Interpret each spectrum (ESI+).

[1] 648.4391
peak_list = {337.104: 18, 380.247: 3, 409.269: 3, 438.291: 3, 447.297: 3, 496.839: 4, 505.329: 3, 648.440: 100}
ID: Formula candidates: C37H63NO6P+, score 0.09. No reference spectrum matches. It comes off at 11.4 min.

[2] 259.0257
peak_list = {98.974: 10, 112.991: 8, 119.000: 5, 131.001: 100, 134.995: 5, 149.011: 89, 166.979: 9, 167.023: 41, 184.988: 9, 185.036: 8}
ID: Likely metal adduct ion. It comes off at 7.5 min.

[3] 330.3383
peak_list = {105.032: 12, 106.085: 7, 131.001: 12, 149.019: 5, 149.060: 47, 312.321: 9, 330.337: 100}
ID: Composition C20H44NO2+; not identified further. A better scan would help confirm this. It comes off at 7.1 min.

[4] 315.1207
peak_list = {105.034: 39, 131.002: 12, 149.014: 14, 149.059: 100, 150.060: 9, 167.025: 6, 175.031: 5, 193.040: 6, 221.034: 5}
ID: Peaks explained: 149.059 C9H9O2+, 105.034 C7H5O+. Tentatively Diethylene glycol dibenzoate, O=C(OCCOCCOC(=O)c1ccccc1)c1ccccc1 (C18H18O5, [M+H]+). It comes off at 0.3 min.
Chance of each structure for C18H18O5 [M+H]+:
  Diethylene glycol dibenzoate, O=C(OCCOCCOC(=O)c1ccccc1)c1ccccc1 (69%)
  something else (31%)

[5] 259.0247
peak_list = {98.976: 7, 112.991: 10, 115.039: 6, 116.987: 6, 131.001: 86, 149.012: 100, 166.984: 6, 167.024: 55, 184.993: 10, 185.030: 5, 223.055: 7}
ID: Likely metal adduct ion. It comes off at 6.0 min.

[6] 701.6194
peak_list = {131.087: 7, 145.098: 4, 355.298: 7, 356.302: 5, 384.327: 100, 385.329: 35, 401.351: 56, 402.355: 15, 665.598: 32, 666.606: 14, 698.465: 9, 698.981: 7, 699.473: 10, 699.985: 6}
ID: Precursor loses 2 H2O to 665.598. Best ion formula, uncertain: C44H81N2O4+. Class: Fatty Acyls. It comes off at 9.6 min.
Chance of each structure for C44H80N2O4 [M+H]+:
  CCCCCCC(O)CCCCCCCCCCC(=O)NCc1cccc(CNC(=O)CCCCCCCCCCC(O)CCCCCC)c1 (28%)
  CCCCCCC(O)CCCCCCCCCCC(=O)NCc1ccc(CNC(=O)CCCCCCCCCCC(O)CCCCCC)cc1 (17%)
  CCCCCCCC(O)CCCCCCCCCC(=O)NCc1cccc(CNC(=O)CCCCCCCCCC(O)CCCCCCC)c1 (3%)
  something else (52%)

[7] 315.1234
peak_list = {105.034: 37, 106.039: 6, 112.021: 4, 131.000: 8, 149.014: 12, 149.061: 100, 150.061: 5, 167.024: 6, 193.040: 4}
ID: Main product ions: 149.061 C9H9O2+, 105.034 C7H5O+. Tentatively Diethylene glycol dibenzoate, O=C(OCCOCCOC(=O)c1ccccc1)c1ccccc1 (C18H18O5, [M+H]+). It comes off at 5.3 min.
Chance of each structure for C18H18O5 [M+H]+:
  Diethylene glycol dibenzoate, O=C(OCCOCCOC(=O)c1ccccc1)c1ccccc1 (69%)
  something else (31%)

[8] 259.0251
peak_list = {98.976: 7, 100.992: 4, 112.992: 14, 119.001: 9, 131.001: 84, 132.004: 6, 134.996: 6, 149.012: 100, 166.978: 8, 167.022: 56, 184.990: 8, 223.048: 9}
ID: Likely metal adduct ion. It comes off at 5.4 min.

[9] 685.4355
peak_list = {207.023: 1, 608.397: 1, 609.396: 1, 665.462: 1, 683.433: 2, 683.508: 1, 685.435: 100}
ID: Best ion formula, uncertain: C42H63NaO4P+. This ion alone may not settle the call. It comes off at 11.8 min.

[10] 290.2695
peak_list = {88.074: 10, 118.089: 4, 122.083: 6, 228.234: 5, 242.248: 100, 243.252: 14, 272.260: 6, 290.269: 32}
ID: Peaks explained: 272.260 C16H34NO2+, 242.248 C15H32NO+. Ion C16H36NO3+, likely [M+H]+ of C16H35NO3; structure open. Class: Organonitrogen compounds. It comes off at 5.8 min.
Chance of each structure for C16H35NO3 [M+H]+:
  N,N-bis(2-hydroxyethyl)dodecan-1-amine oxide, CCCCCCCCCCCC[N+]([O-])(CCO)CCO (46%)
  something else (54%)

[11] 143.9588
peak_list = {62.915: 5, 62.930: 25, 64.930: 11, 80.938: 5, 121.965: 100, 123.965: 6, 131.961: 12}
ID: Likely inorganic or metal-containing ion. It comes off at 11.6 min.

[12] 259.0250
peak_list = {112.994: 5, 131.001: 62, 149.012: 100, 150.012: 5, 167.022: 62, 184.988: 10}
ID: Likely metal adduct ion. It comes off at 6.5 min.

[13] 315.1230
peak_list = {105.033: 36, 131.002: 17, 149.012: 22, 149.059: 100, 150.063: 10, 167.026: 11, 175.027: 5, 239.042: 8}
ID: Tentatively Diethylene glycol dibenzoate, O=C(OCCOCCOC(=O)c1ccccc1)c1ccccc1 (C18H18O5, [M+H]+). It comes off at 3.6 min.
Chance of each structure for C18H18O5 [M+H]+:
  Diethylene glycol dibenzoate, O=C(OCCOCCOC(=O)c1ccccc1)c1ccccc1 (69%)
  something else (31%)

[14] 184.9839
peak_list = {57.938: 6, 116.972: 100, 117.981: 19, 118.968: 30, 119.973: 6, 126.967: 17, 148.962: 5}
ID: Likely inorganic or metal-containing ion. It comes off at 11.8 min.

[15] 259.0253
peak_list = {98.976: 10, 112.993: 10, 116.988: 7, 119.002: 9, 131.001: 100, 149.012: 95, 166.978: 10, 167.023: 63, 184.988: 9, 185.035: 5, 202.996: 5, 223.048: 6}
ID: Likely metal adduct ion. It comes off at 4.9 min.

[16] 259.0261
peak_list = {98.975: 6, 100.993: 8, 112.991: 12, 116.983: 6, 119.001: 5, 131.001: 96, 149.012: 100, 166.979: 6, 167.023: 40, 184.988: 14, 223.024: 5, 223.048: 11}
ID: Likely metal adduct ion. It comes off at 4.4 min.

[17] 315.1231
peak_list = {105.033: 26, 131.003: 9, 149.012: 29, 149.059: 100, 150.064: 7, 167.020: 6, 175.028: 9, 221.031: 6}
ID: Main product ions: 149.059 C9H9O2+, 105.033 C7H5O+. Tentatively Diethylene glycol dibenzoate, O=C(OCCOCCOC(=O)c1ccccc1)c1ccccc1 (C18H18O5, [M+H]+). It comes off at 4.7 min.
Chance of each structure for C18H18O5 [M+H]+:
  Diethylene glycol dibenzoate, O=C(OCCOCCOC(=O)c1ccccc1)c1ccccc1 (69%)
  something else (31%)

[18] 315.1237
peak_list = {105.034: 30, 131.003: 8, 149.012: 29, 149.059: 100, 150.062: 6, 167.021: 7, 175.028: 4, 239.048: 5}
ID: Tentatively Diethylene glycol dibenzoate, O=C(OCCOCCOC(=O)c1ccccc1)c1ccccc1 (C18H18O5, [M+H]+). It comes off at 1.4 min.
Chance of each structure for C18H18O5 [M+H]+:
  Diethylene glycol dibenzoate, O=C(OCCOCCOC(=O)c1ccccc1)c1ccccc1 (69%)
  something else (31%)

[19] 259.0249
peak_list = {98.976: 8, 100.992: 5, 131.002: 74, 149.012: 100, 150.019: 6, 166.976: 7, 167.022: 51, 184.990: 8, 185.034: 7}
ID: Likely metal adduct ion. It comes off at 7.0 min.

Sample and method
MS platform: maXis
Run type: blank
Method: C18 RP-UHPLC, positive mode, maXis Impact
Study: GFOP - Food - Plate3 fermentedLQ
